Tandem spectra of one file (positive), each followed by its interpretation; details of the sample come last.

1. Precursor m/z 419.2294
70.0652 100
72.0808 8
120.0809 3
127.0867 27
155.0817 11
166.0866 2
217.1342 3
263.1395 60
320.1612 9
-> Likely formula C21H30N4O5 ([M+H]+, ion C21H31N4O5+). A better scan would help confirm this. Estimated probability 0.93. Observed at 4.0 min.
Candidates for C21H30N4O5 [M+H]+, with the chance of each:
- CC(C)C(NC(=O)C1CCCN1C(=O)CN)C(=O)NC(Cc1ccccc1)C(=O)O (in silico) (0.15)
- something else (0.85)
Peak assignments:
- 70.0652 C4H8N+
- 72.0808 C4H10N+
- 127.0867 C6H11N2O+
- 155.0817 C7H11N2O2+
- 263.1395 C14H19N2O3+
- 320.1612 C16H22N3O4+ (loss of C5H9NO)

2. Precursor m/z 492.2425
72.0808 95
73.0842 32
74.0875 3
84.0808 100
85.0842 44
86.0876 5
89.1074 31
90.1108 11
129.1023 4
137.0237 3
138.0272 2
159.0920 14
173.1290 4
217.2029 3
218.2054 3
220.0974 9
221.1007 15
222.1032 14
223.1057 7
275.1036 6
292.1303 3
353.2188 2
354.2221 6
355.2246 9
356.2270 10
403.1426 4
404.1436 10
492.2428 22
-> Low-mass fragments fit 159.0920 C10H11N2+, 89.1074 C4H13N2+, 84.0808 C5H10N+, 72.0808 C4H10N+. Commonly read as 84.0808 (lysine or pipecolate immonium), though other structures fit. Observed at 4.0 min.

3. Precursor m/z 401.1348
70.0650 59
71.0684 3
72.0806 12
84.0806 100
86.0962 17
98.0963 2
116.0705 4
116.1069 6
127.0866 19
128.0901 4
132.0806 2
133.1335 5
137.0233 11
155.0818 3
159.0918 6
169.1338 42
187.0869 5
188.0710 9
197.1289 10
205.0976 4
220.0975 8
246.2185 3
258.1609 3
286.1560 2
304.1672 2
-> Candidate ion formulas, none certain: C20H21N2O7+ (90% of fragment height). Top candidate: [M+H]+ of C20H20N2O7. Under C20H21N2O7+: fragments: 220.0975 C12H14NO3+, 205.0976 C11H13N2O2+, 188.0710 C11H10NO2+, 187.0869 C11H11N2O+, 159.0918 C10H11N2+, 137.0233 C7H5O3+, 127.0866 C6H11N2O+, 116.1069 C6H14NO+, 86.0962 C5H12N+, 84.0806 C5H10N+, 72.0806 C4H10N+, 70.0650 C4H8N+. Observed at 4.0 min.

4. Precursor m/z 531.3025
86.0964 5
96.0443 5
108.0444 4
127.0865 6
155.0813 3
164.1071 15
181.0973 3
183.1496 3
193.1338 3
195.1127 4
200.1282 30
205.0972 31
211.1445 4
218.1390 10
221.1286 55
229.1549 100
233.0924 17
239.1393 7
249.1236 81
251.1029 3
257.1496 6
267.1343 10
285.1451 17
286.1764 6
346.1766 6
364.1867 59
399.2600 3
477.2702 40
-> Mass differences fit 3 H2O to 477.2702. Low-mass fragments fit 164.1071 C10H14NO+, 127.0865 C6H11N2O+. Candidate ion formulas, none certain: C24H43N4O9+ (97% of fragment height). Observed at 4.0 min.

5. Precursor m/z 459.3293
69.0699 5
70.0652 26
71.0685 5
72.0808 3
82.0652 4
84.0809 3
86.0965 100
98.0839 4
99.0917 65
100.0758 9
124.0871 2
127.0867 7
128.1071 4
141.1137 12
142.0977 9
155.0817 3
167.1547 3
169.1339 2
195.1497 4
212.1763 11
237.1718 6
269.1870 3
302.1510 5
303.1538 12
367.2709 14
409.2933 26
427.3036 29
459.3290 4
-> Mass differences fit CH4O to 427.3036. Low-mass fragments fit 142.0977 C6H12N3O+, 141.1137 C6H13N4+, 127.0867 C6H11N2O+, 100.0758 C5H10NO+, 99.0917 C5H11N2+, 86.0965 C5H12N+, 70.0652 C4H8N+. Commonly read as 86.0965 (leucine or isoleucine immonium), 70.0652 (proline immonium), though other structures fit. Candidate ion formulas, none certain: C21H43N6O5+ (94% of fragment height). Observed at 4.0 min.

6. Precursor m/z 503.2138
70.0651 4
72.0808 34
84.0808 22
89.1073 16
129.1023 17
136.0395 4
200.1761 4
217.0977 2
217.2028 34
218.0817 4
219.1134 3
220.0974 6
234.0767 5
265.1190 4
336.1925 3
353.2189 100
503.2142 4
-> Low-mass fragments fit 129.1023 C6H13N2O+, 89.1073 C4H13N2+, 84.0808 C5H10N+, 72.0808 C4H10N+. Commonly read as 84.0808 (lysine or pipecolate immonium), though other structures fit. Candidate ion formulas, none certain: C24H31N4O8+ (100% of fragment height). Observed at 4.0 min.

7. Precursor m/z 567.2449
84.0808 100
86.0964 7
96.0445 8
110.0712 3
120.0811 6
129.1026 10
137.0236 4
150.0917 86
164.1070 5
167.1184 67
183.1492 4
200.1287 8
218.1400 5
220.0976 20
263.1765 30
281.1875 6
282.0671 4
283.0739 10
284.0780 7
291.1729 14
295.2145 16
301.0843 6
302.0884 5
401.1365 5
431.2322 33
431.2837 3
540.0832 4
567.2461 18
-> Low-mass fragments fit 167.1184 C9H15N2O+, 150.0917 C9H12NO+, 129.1026 C6H13N2O+, 120.0811 C8H10N+, 96.0445 C5H6NO+, 86.0964 C5H12N+, 84.0808 C5H10N+. Commonly read as 84.0808 (lysine or pipecolate immonium), though other structures fit. Observed at 4.0 min.

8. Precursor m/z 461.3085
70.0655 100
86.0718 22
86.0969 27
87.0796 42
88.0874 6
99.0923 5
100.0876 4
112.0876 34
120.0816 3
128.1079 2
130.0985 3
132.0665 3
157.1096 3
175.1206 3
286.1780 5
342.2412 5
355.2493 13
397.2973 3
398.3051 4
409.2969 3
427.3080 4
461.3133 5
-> Ion formula probably C20H41N6O6+. Another ion of the same compound would help confirm this. Estimated probability 0.52. Observed at 4.0 min.
Peak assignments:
- 70.0655 C4H8N+
- 86.0718 C3H8N3+
- 86.0969 C5H12N+
- 87.0796 C5H11O+
- 88.0874 C3H10N3+
- 99.0923 C5H11N2+
- 112.0876 C5H10N3+
- 461.3133 precursor

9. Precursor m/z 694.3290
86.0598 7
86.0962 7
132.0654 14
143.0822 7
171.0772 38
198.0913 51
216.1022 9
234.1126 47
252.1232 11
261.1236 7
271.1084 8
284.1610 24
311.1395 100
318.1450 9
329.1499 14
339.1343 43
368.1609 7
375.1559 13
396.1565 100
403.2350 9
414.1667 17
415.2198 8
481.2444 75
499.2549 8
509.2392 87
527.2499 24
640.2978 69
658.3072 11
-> Ion formula probably C30H49N5NaO12+. Another ion of the same compound would help confirm this. Estimated probability 0.65. Observed at 4.0 min.
Peak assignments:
- 86.0598 C4H8NO+
- 86.0962 C5H12N+
- 132.0654 C5H10NO3+
- 198.0913 C13H12NO+
- 216.1022 C13H14NO2+
- 234.1126 C13H16NO3+
- 252.1232 C13H18NO4+
- 261.1236 C14H17N2O3+
- 284.1610 C13H22N3O4+
- 318.1450 C16H20N3O4+
- 329.1499 C18H21N2O4+
- 396.1565 C9H26N5O12+
- 414.1667 C21H27NaO7+•

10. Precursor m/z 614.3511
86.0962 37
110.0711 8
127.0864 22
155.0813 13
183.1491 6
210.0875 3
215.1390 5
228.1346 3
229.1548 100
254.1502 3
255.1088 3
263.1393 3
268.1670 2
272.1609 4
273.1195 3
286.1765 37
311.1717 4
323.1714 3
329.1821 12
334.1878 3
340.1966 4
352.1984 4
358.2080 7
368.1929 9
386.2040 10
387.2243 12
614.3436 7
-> Low-mass fragments fit 155.0813 C7H11N2O2+, 127.0864 C6H11N2O+, 110.0711 C5H8N3+, 86.0962 C5H12N+. Commonly read as 86.0962 (leucine or isoleucine immonium), though other structures fit. Observed at 4.0 min.

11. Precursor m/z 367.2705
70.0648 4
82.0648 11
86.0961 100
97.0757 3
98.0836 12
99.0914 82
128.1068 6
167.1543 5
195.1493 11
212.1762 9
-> Candidate ion formulas, none certain: C19H35N4O3+ (100% of fragment height). Top candidate: [M+H]+ of C19H34N4O3. Under C19H35N4O3+: peaks explained: 212.1762 C11H22N3O+, 195.1493 C11H19N2O+, 167.1543 C10H19N2+, 128.1068 C7H14NO+, 99.0914 C5H11N2+, 86.0961 C5H12N+, 82.0648 C5H8N+. Observed at 4.0 min.

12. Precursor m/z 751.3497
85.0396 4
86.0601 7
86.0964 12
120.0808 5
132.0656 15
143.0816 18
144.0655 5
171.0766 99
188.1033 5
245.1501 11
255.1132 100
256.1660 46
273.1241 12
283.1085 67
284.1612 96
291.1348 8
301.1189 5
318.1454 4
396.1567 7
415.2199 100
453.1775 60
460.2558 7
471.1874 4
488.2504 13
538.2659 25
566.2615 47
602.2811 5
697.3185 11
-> Mass differences fit 3 H2O to 697.3185. Low-mass fragments fit 171.0766 C7H11N2O3+, 143.0816 C6H11N2O2+, 132.0656 C5H10NO3+, 120.0808 C8H10N+, 86.0964 C5H12N+, 86.0601 C4H8NO+. Observed at 4.1 min.

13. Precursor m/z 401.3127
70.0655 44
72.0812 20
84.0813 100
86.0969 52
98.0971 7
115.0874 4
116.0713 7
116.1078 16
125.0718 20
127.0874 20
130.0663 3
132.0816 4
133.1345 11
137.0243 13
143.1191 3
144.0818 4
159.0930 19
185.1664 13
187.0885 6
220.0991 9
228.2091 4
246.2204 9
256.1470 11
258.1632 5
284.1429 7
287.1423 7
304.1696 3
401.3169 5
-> Likely formula C20H40N4O4 ([M+H]+, ion C20H41N4O4+). Class: Carboxylic acids and derivatives. A better scan would help confirm this. Estimated probability 0.93. Observed at 4.1 min.
Peak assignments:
- 70.0655 C4H8N+
- 72.0812 C4H10N+
- 84.0813 C5H10N+
- 86.0969 C5H12N+
- 98.0971 C6H12N+
- 116.0713 C5H10NO2+
- 116.1078 C6H14NO+
- 125.0718 C6H9N2O+
- 127.0874 C6H11N2O+
- 132.0816 C9H10N+
- 133.1345 C6H17N2O+
- 137.0243 C7H5O3+
- 401.3169 precursor

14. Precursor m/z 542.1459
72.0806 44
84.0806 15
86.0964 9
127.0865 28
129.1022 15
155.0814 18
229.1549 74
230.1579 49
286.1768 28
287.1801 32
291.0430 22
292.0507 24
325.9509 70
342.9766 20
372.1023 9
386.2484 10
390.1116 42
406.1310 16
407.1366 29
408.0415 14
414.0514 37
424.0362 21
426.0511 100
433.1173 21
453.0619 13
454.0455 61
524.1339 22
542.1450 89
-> Mass differences fit H2O to 524.1339. Low-mass fragments fit 155.0814 C7H11N2O2+, 129.1022 C6H13N2O+, 127.0865 C6H11N2O+, 86.0964 C5H12N+, 84.0806 C5H10N+, 72.0806 C4H10N+. Observed at 4.1 min.

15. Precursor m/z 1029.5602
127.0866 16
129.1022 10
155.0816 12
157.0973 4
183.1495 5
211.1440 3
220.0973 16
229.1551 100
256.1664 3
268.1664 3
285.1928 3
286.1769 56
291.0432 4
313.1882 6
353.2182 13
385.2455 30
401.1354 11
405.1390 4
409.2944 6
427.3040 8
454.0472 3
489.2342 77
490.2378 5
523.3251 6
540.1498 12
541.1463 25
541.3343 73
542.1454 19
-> Low-mass fragments fit 155.0816 C7H11N2O2+, 129.1022 C6H13N2O+, 127.0866 C6H11N2O+. Observed at 4.1 min.

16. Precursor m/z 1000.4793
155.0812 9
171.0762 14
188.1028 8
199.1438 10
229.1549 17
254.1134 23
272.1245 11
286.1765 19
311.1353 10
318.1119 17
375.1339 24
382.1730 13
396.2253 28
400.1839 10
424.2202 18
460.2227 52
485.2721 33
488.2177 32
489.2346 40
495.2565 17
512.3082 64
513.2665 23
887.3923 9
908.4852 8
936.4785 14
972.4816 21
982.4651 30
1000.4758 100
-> Mass differences fit CO to 972.4816. Low-mass fragments fit 171.0762 C7H11N2O3+. Observed at 4.1 min.

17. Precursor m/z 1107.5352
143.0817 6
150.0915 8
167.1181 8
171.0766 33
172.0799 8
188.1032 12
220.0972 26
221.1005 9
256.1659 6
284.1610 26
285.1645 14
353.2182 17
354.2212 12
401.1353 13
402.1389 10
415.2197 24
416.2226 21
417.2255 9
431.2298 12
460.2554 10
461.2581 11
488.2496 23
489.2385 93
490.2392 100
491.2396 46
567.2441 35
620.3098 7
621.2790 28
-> Low-mass fragments fit 171.0766 C7H11N2O3+, 167.1181 C9H15N2O+, 150.0915 C9H12NO+, 143.0817 C6H11N2O2+. Observed at 4.1 min.

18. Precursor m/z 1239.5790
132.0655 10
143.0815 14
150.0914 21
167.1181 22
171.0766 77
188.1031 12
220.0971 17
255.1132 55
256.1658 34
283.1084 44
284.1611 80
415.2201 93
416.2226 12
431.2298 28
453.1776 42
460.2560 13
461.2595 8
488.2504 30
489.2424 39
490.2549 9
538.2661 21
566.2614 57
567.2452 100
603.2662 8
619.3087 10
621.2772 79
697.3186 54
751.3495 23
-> Low-mass fragments fit 171.0766 C7H11N2O3+, 167.1181 C9H15N2O+, 150.0914 C9H12NO+, 143.0815 C6H11N2O2+, 132.0655 C5H10NO3+. Observed at 4.1 min.

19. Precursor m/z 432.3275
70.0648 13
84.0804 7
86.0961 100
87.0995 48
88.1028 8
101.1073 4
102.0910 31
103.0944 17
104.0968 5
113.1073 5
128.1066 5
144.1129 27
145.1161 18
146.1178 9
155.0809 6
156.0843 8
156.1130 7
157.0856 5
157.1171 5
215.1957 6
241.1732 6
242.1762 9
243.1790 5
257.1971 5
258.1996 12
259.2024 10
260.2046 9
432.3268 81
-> Low-mass fragments fit 156.1130 C7H14N3O+, 144.1129 C6H14N3O+, 113.1073 C6H13N2+, 86.0961 C5H12N+, 84.0804 C5H10N+, 70.0648 C4H8N+. Commonly read as 86.0961 (leucine or isoleucine immonium), though other structures fit. Observed at 4.1 min.

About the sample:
Organism: Burkholderia
Instrument: Orbitrap ID-X
Sample metadata: medium: 2S4G; method: Orbitrap ID-X LC-MS/MS; extract: butanol
Dataset: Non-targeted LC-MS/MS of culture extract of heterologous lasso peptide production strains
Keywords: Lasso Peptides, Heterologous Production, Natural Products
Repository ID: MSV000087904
